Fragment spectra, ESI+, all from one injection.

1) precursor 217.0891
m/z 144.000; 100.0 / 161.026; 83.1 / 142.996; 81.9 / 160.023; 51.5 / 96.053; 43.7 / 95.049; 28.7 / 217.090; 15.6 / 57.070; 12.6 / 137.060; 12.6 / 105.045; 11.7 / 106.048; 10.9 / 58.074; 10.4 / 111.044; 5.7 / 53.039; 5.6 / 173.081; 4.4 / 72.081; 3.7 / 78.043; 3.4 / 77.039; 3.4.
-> Likely magnesium adduct ion: MgC4H16N3O4Na+. Confidence 0.55. It comes off at 2.5 min. Energy setting: 30.

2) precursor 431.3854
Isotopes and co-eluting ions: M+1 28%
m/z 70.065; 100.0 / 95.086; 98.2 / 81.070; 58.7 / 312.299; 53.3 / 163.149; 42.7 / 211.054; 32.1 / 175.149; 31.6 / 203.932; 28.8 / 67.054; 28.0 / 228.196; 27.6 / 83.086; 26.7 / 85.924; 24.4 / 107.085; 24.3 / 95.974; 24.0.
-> Ranked ion formulas (unconfirmed): C24H51N2O4+ (62% of fragment height). If C24H51N2O4+: peaks explained: 228.196 C13H26NO2+, 175.149 C13H19+, 163.149 C12H19+, 107.085 C8H11+, 95.086 C7H11+, 83.086 C6H11+, 81.070 C6H9+, 70.065 C4H8N+, 67.054 C5H7+. It comes off at 2.5 min. Energy setting: 30.

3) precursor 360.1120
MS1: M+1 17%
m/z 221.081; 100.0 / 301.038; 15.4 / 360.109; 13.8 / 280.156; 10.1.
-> C15H22NO7S+; most likely C15H22NO7S as [M]+. No structure assigned. Confidence 0.84. It comes off at 2.5 min. Energy setting: 30.
Annotated peaks: 360.109 C15H22NO7S+ (precursor); 301.038 C12H13O7S+; 280.156 C15H22NO4+; 221.081 C12H13O4+
Possible structures for C15H22NO7S [M]+ (probability): COc1cc(C=CC(=O)OCC[N+](C)(C)C)ccc1OS(=O)(=O)O (in silico) (14%); COc1ccc(C=CC(=O)OCC[N+](C)(C)C)cc1OS(=O)(=O)O (in silico) (3%); none of these (83%)

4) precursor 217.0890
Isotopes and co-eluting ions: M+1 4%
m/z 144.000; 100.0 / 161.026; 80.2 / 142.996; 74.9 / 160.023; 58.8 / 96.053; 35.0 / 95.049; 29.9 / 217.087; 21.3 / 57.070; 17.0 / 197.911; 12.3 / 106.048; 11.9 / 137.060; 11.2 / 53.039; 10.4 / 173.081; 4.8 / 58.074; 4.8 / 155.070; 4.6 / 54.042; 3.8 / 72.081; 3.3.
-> Likely magnesium adduct ion: MgC4H16N3O4Na+. Confidence 0.55. It comes off at 2.5 min. Energy setting: 30.

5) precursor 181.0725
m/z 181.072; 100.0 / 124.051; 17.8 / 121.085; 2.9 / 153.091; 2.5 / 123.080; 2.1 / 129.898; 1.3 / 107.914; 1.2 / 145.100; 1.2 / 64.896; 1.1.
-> Tentatively Theophylline, Cn1c(=O)c2[nH]cnc2n(C)c1=O (C7H8N4O2, [M+H]+). Confidence 0.63. It comes off at 2.5 min. Energy setting: 30.
Annotated peaks: 181.072 C7H9N4O2+ (precursor); 124.051 C5H6N3O+; 123.080 C6H9N3+•
Possible structures for C7H8N4O2 [M+H]+ (probability): Theophylline, Cn1c(=O)c2[nH]cnc2n(C)c1=O (63%); Paraxanthine, Cn1c(O)nc2ncn(C)c2c1=O (10%); CN1C(=O)CNC(=O)c2[nH]cnc21 (6%); none of these (21%)

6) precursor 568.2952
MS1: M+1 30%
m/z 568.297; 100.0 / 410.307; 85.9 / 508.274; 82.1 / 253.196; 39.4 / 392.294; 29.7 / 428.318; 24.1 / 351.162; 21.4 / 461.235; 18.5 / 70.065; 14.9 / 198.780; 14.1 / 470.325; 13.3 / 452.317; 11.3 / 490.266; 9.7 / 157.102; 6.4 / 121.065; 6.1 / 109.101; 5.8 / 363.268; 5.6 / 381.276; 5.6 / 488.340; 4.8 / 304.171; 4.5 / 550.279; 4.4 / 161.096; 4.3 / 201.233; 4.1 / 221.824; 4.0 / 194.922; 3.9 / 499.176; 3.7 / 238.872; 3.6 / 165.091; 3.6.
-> C29H46NO8S+; most likely C29H45NO8S as [M+H]+. No structure assigned. Confidence 0.85. It comes off at 2.5 min. Energy setting: 30.
Annotated peaks: 568.297 C29H46NO8S+ (precursor); 508.274 C27H42NO6S+; 428.318 C27H42NO3+; 410.307 C27H40NO2+; 392.294 C24H40O4+•; 304.171 C21H22NO+; 253.196 C19H25+; 165.091 C10H13O2+; 161.096 C11H13O+; 157.102 C12H13+; 121.065 C8H9O+; 109.101 C8H13+; 70.065 C4H8N+

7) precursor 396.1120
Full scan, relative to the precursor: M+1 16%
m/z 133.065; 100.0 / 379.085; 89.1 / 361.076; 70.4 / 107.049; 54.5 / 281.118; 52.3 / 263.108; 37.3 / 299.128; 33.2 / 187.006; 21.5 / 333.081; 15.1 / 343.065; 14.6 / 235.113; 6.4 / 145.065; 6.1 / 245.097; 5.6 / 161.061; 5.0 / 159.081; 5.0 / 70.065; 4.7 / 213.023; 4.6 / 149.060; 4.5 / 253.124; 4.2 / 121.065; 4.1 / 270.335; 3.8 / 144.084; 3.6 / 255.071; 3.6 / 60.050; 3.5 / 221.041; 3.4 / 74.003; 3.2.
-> Tentatively Enterolactone 3''-sulfate, O=C1OCC(Cc2cccc(OS(=O)(=O)O)c2)C1Cc1cccc(O)c1 or a related isomer (C18H18O7S, [M+NH4]+). Confidence 0.53. It comes off at 2.4 min. Energy setting: 30.
Annotated peaks: 379.085 C18H19O7S+; 361.076 C18H17O6S+; 343.065 C18H15O5S+; 333.081 C17H17O5S+; 299.128 C18H19O4+; 235.113 C17H15O+; 213.023 C9H9O4S+; 187.006 C7H7O4S+; 161.061 C10H9O2+; 159.081 C11H11O+; 149.060 C9H9O2+; 145.065 C10H9O+; 133.065 C9H9O+; 121.065 C8H9O+; 107.049 C7H7O+
Possible structures for C18H18O7S [M+NH4]+ (probability): Enterolactone 3'-sulfate, O=C1OCC(Cc2cccc(O)c2)C1Cc1cccc(OS(=O)(=O)O)c1 (30%); Enterolactone 3''-sulfate, O=C1OCC(Cc2cccc(OS(=O)(=O)O)c2)C1Cc1cccc(O)c1 (26%); none of these (44%)

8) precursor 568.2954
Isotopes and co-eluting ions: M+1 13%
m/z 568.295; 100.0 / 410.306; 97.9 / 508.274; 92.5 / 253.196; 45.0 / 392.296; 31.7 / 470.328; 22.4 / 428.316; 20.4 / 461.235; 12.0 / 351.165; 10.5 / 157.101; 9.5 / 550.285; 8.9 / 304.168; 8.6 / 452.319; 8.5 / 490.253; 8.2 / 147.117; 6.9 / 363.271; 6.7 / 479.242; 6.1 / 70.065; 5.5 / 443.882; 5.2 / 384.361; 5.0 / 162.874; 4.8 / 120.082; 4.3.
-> C29H46NO8S+; most likely C29H45NO8S as [M+H]+. No structure assigned. Confidence 0.85. It comes off at 2.6 min. Energy setting: 30.
Annotated peaks: 568.295 C29H46NO8S+ (precursor); 550.285 C29H44NO7S+; 508.274 C27H42NO6S+; 470.328 C29H44NO4+; 410.306 C27H40NO2+; 392.296 C27H38NO+; 253.196 C19H25+; 157.101 C12H13+; 147.117 C11H15+; 70.065 C4H8N+

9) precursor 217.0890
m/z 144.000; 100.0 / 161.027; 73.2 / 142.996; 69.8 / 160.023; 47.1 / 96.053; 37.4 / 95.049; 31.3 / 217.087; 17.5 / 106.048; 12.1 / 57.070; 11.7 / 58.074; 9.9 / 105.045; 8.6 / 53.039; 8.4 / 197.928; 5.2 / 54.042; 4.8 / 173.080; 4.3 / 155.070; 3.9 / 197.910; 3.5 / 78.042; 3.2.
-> Likely magnesium adduct ion: MgC4H16N3O4Na+. Confidence 0.55. It comes off at 2.6 min. Energy setting: 30.

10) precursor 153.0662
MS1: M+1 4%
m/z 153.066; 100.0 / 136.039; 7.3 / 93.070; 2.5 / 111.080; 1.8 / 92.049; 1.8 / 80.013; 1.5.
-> Tentatively N1-Methyl-4-pyridone-3-carboxamide, Cn1ccc(=O)c(C(N)=O)c1 (C7H8N2O2, [M+H]+). Confidence 0.65. It comes off at 2.5 min. Energy setting: 30.
Annotated peaks: 153.066 C7H9N2O2+ (precursor); 136.039 C7H6NO2+; 92.049 C6H6N+; 80.013 C4H2NO+
Possible structures for C7H8N2O2 [M+H]+ (probability): N1-Methyl-4-pyridone-3-carboxamide, Cn1ccc(=O)c(C(N)=O)c1 (65%); none of these (35%)

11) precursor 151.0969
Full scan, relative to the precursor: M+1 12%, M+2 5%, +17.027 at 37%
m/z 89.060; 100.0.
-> C6H15O4+; most likely C6H14O4 as [M+H]+. No structure assigned. Confidence 0.75. It comes off at 2.5 min. Energy setting: 30.
Annotated peaks: 89.060 C4H9O2+
Possible structures for C6H14O4 [M+H]+ (probability): Triethylene glycol, OCCOCCOCCO (11%); none of these (89%)

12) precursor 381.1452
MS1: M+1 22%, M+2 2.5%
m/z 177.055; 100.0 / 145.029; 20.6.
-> Tentatively COc1cc(C=CC(=O)NC(Cc2c[nH]c3ccccc23)C(=O)O)ccc1O (C21H20N2O5, [M+H]+). Confidence 0.50. It comes off at 2.5 min. Energy setting: 30.
Annotated peaks: 177.055 C10H9O3+; 145.029 C9H5O2+
Possible structures for C21H20N2O5 [M+H]+ (probability): COc1cc(C=CC(=O)NC(Cc2c[nH]c3ccccc23)C(=O)O)ccc1O (50%); COc1cc(C=CC(=O)OC(=O)C(N)Cc2c[nH]c3ccccc23)ccc1O (in silico) (4%); none of these (46%)

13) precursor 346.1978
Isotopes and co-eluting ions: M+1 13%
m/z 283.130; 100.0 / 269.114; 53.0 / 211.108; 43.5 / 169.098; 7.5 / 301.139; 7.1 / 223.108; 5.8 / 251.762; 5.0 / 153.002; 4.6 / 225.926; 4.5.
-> Ranked ion formulas (unconfirmed): C15H28N3O6+ (75% of fragment height). If right, neutral C15H27N3O6, [M+H]+. If C15H28N3O6+: fragments: 283.130 C13H19N2O5+, 269.114 C12H17N2O5+, 211.108 C10H15N2O3+, 169.098 C8H13N2O2+. It comes off at 2.5 min. Energy setting: 30.

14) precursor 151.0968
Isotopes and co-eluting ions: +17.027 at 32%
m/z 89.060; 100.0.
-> C6H15O4+; most likely C6H14O4 as [M+H]+. No structure assigned. Confidence 0.83. It comes off at 2.5 min. Energy setting: 30.
Annotated peaks: 89.060 C4H9O2+
Possible structures for C6H14O4 [M+H]+ (probability): Triethylene glycol, OCCOCCOCCO (41%); none of these (59%)

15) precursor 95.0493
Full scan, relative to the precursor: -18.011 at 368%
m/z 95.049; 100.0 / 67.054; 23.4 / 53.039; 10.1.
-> C6H7O+; most likely C6H6O as [M+H]+. No structure assigned. Confidence 0.86. It comes off at 2.5 min. Energy setting: 30.
Annotated peaks: 95.049 C6H7O+ (precursor); 67.054 C5H7+; 53.039 C4H5+
Possible structures for C6H6O [M+H]+ (probability): Phenol, Oc1ccccc1 (41%); bicyclo[2.2.0]hex-5-en-2-one, O=C1CC2C=CC12 (4%); none of these (55%)

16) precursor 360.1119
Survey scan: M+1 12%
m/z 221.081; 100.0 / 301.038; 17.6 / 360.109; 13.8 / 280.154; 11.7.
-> C15H22NO7S+; most likely C15H22NO7S as [M]+. No structure assigned. Confidence 0.84. It comes off at 2.6 min. Energy setting: 30.
Annotated peaks: 360.109 C15H22NO7S+ (precursor); 301.038 C12H13O7S+; 280.154 C15H22NO4+; 221.081 C12H13O4+
Possible structures for C15H22NO7S [M]+ (probability): COc1cc(C=CC(=O)OCC[N+](C)(C)C)ccc1OS(=O)(=O)O (in silico) (14%); COc1ccc(C=CC(=O)OCC[N+](C)(C)C)cc1OS(=O)(=O)O (in silico) (3%); none of these (83%)

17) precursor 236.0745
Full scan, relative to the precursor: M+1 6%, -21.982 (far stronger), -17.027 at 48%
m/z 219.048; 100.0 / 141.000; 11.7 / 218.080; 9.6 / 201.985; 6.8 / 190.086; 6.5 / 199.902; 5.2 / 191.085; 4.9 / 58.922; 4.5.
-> Likely Diphenylsulfone, O=S(=O)(c1ccccc1)c1ccccc1 (C12H10O2S, [M+NH4]+). Confidence 0.88. It comes off at 2.5 min. Energy setting: 30.
Annotated peaks: 219.048 C12H11O2S+; 190.086 C11H12NO2+; 141.000 C6H5O2S+ (piece *S(=O)(=O)c1ccccc1)
Possible structures for C12H10O2S [M+NH4]+ (probability): Diphenylsulfone, O=S(=O)(c1ccccc1)c1ccccc1 (88%); none of these (12%)

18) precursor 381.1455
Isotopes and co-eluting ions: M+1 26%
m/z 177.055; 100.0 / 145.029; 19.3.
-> Tentatively COc1cc(C=CC(=O)NC(Cc2c[nH]c3ccccc23)C(=O)O)ccc1O (C21H20N2O5, [M+H]+). Confidence 0.50. It comes off at 2.5 min. Energy setting: 30.
Annotated peaks: 177.055 C10H9O3+; 145.029 C9H5O2+
Possible structures for C21H20N2O5 [M+H]+ (probability): COc1cc(C=CC(=O)NC(Cc2c[nH]c3ccccc23)C(=O)O)ccc1O (50%); COc1cc(C=CC(=O)OC(=O)C(N)Cc2c[nH]c3ccccc23)ccc1O (in silico) (4%); none of these (46%)

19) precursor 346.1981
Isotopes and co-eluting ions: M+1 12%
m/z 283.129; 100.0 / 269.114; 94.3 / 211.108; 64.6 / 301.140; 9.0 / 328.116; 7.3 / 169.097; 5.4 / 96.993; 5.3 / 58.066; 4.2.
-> Ranked ion formulas (unconfirmed): C15H28N3O6+ (82% of fragment height). If right, neutral C15H27N3O6, [M+H]+. If C15H28N3O6+: main product ions: 301.140 C13H21N2O6+, 283.129 C13H19N2O5+, 269.114 C12H17N2O5+, 211.108 C10H15N2O3+, 169.097 C8H13N2O2+, 96.993 C4HO3+, 58.066 C3H8N+. It comes off at 2.6 min. Energy setting: 30.

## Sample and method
Sample origin: Homo sapiens
Instrument: Thermo Q Exactive Plus Orbitrap
Run details: material: jejunum lumen supernatant; time: time point 16; method: HILIC, positive mode; factor: Time point 16
Title: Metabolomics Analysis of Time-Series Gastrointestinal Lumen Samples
